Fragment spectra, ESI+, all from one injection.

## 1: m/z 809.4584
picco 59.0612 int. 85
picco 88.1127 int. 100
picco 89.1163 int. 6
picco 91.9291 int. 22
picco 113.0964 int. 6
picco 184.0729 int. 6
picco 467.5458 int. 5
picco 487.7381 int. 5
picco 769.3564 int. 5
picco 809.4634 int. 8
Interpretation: Fragments with one fitting formula: 88.1127 C5H14N+, 59.0612 C2H7N2+. Observed at 5.5 min.

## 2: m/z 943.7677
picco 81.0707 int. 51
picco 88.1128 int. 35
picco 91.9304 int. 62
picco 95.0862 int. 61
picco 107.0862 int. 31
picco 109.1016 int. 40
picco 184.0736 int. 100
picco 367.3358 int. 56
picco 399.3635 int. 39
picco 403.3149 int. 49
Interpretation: Fragments with one fitting formula: 107.0862 C8H11+, 95.0862 C7H11+, 88.1128 C5H14N+, 81.0707 C6H9+. Observed at 14.3 min.

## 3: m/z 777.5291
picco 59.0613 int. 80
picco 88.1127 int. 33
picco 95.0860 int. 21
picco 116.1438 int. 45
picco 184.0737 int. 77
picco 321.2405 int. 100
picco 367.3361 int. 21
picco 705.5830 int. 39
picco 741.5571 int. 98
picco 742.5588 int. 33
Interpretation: Losses from the precursor: HCl to 741.5571. Fragments with one fitting formula: 116.1438 C7H18N+, 95.0860 C7H11+, 88.1127 C5H14N+, 59.0613 C2H7N2+. Observed at 14.2 min.

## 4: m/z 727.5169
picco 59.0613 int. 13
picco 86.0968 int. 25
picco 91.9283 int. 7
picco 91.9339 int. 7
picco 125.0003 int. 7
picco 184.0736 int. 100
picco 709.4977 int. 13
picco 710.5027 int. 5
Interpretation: Fragments with one fitting formula: 86.0968 C5H12N+, 59.0613 C2H7N2+. Observed at 10.5 min.

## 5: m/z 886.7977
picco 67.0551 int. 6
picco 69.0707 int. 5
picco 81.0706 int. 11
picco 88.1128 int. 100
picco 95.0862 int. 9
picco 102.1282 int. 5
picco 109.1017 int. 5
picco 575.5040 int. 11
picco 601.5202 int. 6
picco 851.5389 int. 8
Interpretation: Fragments with one fitting formula: 102.1282 C6H16N+, 95.0862 C7H11+, 88.1128 C5H14N+, 81.0706 C6H9+, 67.0551 C5H7+. Observed at 15.5 min.

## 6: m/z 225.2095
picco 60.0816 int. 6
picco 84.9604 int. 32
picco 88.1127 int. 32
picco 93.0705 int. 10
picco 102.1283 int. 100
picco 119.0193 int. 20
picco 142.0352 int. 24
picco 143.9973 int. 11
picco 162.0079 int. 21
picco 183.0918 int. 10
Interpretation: Fragments with one fitting formula: 102.1283 C6H16N+, 88.1127 C5H14N+, 60.0816 C3H10N+. Observed at 7.8 min.

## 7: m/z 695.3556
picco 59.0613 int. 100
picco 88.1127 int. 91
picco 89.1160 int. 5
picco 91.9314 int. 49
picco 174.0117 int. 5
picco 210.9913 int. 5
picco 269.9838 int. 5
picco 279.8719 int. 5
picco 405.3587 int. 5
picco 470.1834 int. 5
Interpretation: Fragments with one fitting formula: 88.1127 C5H14N+, 59.0613 C2H7N2+. Observed at 12.1 min.

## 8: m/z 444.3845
picco 57.0708 int. 5 (C4H9+)
picco 59.0613 int. 40
picco 71.0863 int. 6 (C5H11+)
picco 91.9297 int. 17
picco 91.9350 int. 4
picco 101.0608 int. 5 (C5H9O2+)
picco 150.0918 int. 25 (C9H12NO+)
picco 178.0864 int. 100 (C10H12NO2+)
picco 179.0902 int. 5
picco 444.3845 int. 68 (C29H50NO2+ precursor)
Interpretation: Tentative composition C29H50NO2+. This ion alone may not settle the call. Observed at 8.6 min.

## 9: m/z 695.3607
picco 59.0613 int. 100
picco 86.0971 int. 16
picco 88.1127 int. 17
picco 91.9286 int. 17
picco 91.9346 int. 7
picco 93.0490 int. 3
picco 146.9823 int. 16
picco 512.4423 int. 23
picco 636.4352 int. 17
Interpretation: Fragments with one fitting formula: 88.1127 C5H14N+, 86.0971 C5H12N+, 59.0613 C2H7N2+. Possible markers: 86.0971 (leucine or isoleucine immonium). Observed at 8.4 min.

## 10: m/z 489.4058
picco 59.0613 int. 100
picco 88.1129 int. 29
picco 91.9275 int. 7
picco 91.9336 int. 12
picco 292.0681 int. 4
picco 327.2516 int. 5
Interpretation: Fragments with one fitting formula: 88.1129 C5H14N+, 59.0613 C2H7N2+. Ranked ion formulas (unconfirmed): C30H53N2O3+ (score 0.41, explains 61%). Observed at 9.0 min.

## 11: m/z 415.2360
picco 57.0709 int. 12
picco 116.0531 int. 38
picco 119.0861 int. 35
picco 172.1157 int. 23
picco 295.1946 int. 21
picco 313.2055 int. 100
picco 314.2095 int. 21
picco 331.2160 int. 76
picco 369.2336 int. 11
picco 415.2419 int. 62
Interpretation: Losses from the precursor: CH2O2 to 369.2336. Fragments with one fitting formula: 119.0861 C9H11+, 57.0709 C4H9+. Ranked ion formulas (unconfirmed): C19H35N4O4S+ (score 0.09, explains 83%). Observed at 5.2 min.

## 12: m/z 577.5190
picco 57.0707 int. 14 (C4H9+)
picco 67.0549 int. 28 (C5H7+)
picco 69.0707 int. 13 (C5H9+)
picco 71.0861 int. 23 (C5H11+)
picco 81.0706 int. 41 (C6H9+)
picco 83.0860 int. 11 (C6H11+)
picco 91.9317 int. 58
picco 95.0864 int. 44 (C7H11+)
picco 109.1020 int. 12 (C8H13+)
picco 577.5211 int. 100 (C37H69O4+ precursor)
Interpretation: Ion formula C37H69O4+; adduct and structure open. Observed at 12.0 min.

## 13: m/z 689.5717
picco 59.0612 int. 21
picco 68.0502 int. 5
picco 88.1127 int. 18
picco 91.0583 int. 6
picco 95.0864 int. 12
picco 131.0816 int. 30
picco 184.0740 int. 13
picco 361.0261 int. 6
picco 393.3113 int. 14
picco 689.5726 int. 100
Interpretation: Fragments with one fitting formula: 95.0864 C7H11+, 88.1127 C5H14N+, 68.0502 C4H6N+, 59.0612 C2H7N2+. Observed at 13.4 min.

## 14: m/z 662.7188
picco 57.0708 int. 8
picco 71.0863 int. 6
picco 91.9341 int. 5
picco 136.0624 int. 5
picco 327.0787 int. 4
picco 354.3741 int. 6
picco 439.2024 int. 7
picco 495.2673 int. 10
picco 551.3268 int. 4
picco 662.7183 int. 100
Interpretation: Fragments with one fitting formula: 71.0863 C5H11+, 57.0708 C4H9+. Observed at 17.2 min.

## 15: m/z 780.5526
picco 59.0613 int. 15
picco 81.0706 int. 10 (C6H9+)
picco 86.0972 int. 25 (C5H12N+)
picco 88.1129 int. 17 (C5H14N+)
picco 91.9293 int. 8
picco 95.0863 int. 11 (C7H11+)
picco 124.9999 int. 12 (C2H6O4P+)
picco 184.0737 int. 100 (C5H15NO4P+)
picco 279.2315 int. 8 (C18H31O2+)
picco 367.3365 int. 11 (C27H43+)
Interpretation: Likely the lipid PC 36:5 (C44H78NO8P, [M+H]+). Observed at 14.3 min.

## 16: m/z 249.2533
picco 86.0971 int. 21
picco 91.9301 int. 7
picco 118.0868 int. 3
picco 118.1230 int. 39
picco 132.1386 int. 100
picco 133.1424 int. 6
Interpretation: Fragments with one fitting formula: 132.1386 C7H18NO+, 118.1230 C6H16NO+. Observed at 9.1 min.

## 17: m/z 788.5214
picco 67.0551 int. 25 (C5H7+)
picco 79.0551 int. 11 (C6H7+)
picco 86.0971 int. 29 (C5H12N+)
picco 91.0547 int. 14 (C7H7+)
picco 91.9300 int. 43
picco 119.0860 int. 11 (C9H11+)
picco 184.0739 int. 100 (C5H15NO4P+)
picco 647.5033 int. 59
picco 648.5046 int. 13
picco 730.5406 int. 12
Interpretation: Tentative composition C45H75NO8P+. A better scan would help confirm this. Observed at 11.1 min.

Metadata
Sample origin: Homo sapiens
Instrument: Q-Exactive
Preparation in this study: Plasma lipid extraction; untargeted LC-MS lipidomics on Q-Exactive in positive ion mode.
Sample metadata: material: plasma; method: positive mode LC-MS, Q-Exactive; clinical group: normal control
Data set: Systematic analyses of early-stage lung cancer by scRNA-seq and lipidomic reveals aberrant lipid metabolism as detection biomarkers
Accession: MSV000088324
